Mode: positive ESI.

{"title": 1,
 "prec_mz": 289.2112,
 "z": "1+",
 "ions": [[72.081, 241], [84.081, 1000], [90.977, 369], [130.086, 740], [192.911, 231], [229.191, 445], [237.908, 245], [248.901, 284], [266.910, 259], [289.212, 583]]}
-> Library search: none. Ranked ion formulas (unconfirmed): C14H29N2O4+ 0.13. Neutral losses: C2H4O2 to 229.191. By mass alone: 130.086 C6H12NO2+, 84.081 C5H10N+, 72.081 C4H10N+. Commonly read as 84.081 (lysine or pipecolate immonium), though other structures fit. RT = 63 s

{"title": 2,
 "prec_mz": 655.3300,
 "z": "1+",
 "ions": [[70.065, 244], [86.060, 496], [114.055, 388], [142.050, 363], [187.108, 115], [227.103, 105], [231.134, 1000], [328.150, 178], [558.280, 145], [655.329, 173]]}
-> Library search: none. Formula: undetermined. By mass alone: 142.050 C6H8NO3+, 114.055 C5H8NO2+, 86.060 C4H8NO+, 70.065 C4H8N+. Commonly read as 70.065 (proline immonium), though other structures fit. RT = 33 s

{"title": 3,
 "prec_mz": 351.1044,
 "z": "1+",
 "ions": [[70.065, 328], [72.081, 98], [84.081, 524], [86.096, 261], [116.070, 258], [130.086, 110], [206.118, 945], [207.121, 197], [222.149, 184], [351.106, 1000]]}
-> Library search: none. Formula: undetermined. By mass alone: 130.086 C6H12NO2+, 116.070 C5H10NO2+, 86.096 C5H12N+, 84.081 C5H10N+, 72.081 C4H10N+, 70.065 C4H8N+. Commonly read as 86.096 (leucine or isoleucine immonium), 84.081 (lysine or pipecolate immonium), 70.065 (proline immonium), though other structures fit. RT = 130 s

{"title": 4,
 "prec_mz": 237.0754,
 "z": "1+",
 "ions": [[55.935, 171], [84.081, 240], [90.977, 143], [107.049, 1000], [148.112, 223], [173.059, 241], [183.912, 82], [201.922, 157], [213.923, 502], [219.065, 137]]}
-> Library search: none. Formula: undetermined. Neutral losses: H2O to 219.065, CH2O2 + H2O to 173.059. By mass alone: 107.049 C7H7O+, 84.081 C5H10N+. Commonly read as 84.081 (lysine or pipecolate immonium), though other structures fit. RT = 65 s

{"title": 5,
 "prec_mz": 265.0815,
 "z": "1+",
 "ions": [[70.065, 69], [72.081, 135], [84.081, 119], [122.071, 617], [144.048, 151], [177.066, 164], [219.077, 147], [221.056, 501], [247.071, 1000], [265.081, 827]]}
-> Tentative composition C12H13N2O5+. Confidence 0.78. RT = 120 s.
Fragment ions: 70.065 = C4H8N+; 177.066 = C9H9N2O2+ loss of C3H4O3; 219.077 = C11H11N2O3+ loss of CH2O2; 221.056 = C10H9N2O4+ loss of C2H4O; 247.071 = C12H11N2O4+ loss of H2O; 265.081 = C12H13N2O5+ precursor

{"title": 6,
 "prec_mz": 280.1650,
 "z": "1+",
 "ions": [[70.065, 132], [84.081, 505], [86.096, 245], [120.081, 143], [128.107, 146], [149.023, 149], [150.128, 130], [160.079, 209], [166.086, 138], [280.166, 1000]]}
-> Tentative composition C14H22N3O3+. Confidence 0.80. RT = 59 s.
Fragment ions: 70.065 = C4H8N+; 84.081 = C5H10N+; 86.096 = C5H12N+; 120.081 = C8H10N+; 128.107 = C7H14NO+; 149.023 = C8H5O3+; 150.128 = C10H16N+; 166.086 = C9H12NO2+; 280.166 = C14H22N3O3+ precursor

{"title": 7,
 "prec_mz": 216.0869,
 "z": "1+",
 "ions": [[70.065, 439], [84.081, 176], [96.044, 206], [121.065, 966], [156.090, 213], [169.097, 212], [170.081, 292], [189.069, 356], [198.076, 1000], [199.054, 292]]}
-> Likely Succinyl-L-proline, O=C(O)CCC(=O)N1CCCC1C(=O)O (C9H13NO5, [M+H]+). Likely class: Carboxylic acids and derivatives. Confidence 0.72. RT = 37 s.
Candidates for C9H13NO5 [M+H]+, with the chance of each: Succinyl-L-proline, O=C(O)CCC(=O)N1CCCC1C(=O)O, p=0.72; other, p=0.28
Fragment ions: 70.065 = C4H8N+ pyrrolinium (proline/pyrrolidine immonium); 84.081 = C5H10N+; 96.044 = C5H6NO+; 121.065 = C8H9O+ loss of CH5NO4; 170.081 = C8H12NO3+ loss of CH2O2; 198.076 = C9H12NO4+ loss of H2O

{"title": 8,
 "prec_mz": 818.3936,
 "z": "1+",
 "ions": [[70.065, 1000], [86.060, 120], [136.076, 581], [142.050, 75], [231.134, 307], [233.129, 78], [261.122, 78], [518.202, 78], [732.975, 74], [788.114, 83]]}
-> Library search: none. Formula: undetermined. By mass alone: 142.050 C6H8NO3+, 136.076 C8H10NO+, 86.060 C4H8NO+, 70.065 C4H8N+. Commonly read as 136.076 (tyrosine immonium), 70.065 (proline immonium), though other structures fit. RT = 121 s

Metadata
Source: Mus musculus
Instrument: Q Exactive
Preparation in this study: Mouse feces extracts analysed by C18 reversed-phase UHPLC on a Thermo Q Exactive, positive polarity LC-MS/MS.
Sample: genotype: wild type; medium: normal chow diet; material: feces
Data set: SEED - Fpr1
Accession: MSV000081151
